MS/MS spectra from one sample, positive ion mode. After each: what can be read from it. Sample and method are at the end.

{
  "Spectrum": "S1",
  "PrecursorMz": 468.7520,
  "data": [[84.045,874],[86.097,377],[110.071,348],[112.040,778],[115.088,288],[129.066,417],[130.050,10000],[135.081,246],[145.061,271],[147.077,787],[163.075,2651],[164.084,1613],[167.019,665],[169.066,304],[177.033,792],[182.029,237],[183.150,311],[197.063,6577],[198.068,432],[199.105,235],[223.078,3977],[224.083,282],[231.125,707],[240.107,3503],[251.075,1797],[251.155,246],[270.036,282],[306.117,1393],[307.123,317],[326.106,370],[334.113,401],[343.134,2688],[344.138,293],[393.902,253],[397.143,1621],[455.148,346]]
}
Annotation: By mass alone: 130.050 C5H8NO3+, 112.040 C5H6NO2+, 84.045 C4H6NO+. RT = 3.6 min

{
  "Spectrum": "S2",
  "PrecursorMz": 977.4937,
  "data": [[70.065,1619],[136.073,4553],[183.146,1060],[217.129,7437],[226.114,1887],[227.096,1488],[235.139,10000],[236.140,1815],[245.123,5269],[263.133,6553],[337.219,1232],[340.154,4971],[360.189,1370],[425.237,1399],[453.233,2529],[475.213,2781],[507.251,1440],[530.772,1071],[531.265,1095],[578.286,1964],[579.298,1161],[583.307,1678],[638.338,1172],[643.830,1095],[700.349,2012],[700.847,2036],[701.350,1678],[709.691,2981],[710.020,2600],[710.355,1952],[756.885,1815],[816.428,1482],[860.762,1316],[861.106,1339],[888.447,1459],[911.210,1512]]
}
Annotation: By mass alone: 70.065 C4H8N+. RT = 4.8 min

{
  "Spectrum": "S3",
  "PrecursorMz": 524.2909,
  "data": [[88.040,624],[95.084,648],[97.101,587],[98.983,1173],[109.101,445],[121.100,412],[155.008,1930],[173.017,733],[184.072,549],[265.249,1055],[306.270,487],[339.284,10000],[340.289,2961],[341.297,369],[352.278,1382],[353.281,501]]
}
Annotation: By mass alone: 97.101 C7H13+, 88.040 C3H6NO2+. RT = 6.5 min

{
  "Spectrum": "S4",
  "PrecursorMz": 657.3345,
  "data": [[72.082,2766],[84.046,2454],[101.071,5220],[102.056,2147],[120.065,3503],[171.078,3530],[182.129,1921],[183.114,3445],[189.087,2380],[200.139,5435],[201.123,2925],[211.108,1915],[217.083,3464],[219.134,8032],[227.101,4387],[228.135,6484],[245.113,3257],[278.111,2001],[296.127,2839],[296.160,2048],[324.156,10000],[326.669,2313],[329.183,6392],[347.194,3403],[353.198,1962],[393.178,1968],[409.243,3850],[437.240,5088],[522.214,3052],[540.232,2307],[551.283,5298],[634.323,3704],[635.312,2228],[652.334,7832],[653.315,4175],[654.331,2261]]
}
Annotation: By mass alone: 120.065 C4H10NO3+, 102.056 C4H8NO2+, 101.071 C4H9N2O+. RT = 3.2 min

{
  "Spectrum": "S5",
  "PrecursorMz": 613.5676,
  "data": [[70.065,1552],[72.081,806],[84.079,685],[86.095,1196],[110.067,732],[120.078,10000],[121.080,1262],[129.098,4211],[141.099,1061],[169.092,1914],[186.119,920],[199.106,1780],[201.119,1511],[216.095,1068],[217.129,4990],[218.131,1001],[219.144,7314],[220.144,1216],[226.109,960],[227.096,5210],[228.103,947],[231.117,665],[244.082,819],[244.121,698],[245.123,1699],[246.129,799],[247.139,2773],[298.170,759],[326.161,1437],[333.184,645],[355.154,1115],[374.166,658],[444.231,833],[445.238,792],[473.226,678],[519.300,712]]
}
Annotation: By mass alone: 72.081 C4H10N+, 70.065 C4H8N+. RT = 4.0 min

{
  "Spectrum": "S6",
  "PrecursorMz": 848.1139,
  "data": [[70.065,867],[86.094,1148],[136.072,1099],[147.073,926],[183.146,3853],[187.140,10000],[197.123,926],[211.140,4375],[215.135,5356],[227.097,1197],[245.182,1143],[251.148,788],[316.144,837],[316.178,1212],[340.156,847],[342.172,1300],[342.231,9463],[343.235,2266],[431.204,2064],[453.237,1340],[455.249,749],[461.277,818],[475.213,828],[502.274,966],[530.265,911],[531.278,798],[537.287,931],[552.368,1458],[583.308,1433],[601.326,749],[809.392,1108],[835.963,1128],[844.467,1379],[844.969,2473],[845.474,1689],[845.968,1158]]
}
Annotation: By mass alone: 70.065 C4H8N+. RT = 4.6 min

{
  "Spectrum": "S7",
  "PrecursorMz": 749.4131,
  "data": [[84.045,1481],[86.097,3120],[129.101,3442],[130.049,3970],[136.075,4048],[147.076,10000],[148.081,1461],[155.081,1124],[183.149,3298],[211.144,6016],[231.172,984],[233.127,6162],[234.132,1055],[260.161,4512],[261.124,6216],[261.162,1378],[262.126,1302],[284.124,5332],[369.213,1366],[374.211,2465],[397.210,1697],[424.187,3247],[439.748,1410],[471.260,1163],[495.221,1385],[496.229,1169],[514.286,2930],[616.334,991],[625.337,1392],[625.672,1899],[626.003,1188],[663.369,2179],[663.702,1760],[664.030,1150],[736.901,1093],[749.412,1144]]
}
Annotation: By mass alone: 147.076 C5H11N2O3+, 130.049 C5H8NO3+, 86.097 C5H12N+, 84.045 C4H6NO+. RT = 3.7 min

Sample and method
Organism: Mus musculus
MS platform: impact
Preparation in this study: C18 reversed-phase UHPLC, Bruker Maxis Impact QTOF, positive polarity data-dependent MS/MS; 5 µL injection; samples in 96-well plates.
Method: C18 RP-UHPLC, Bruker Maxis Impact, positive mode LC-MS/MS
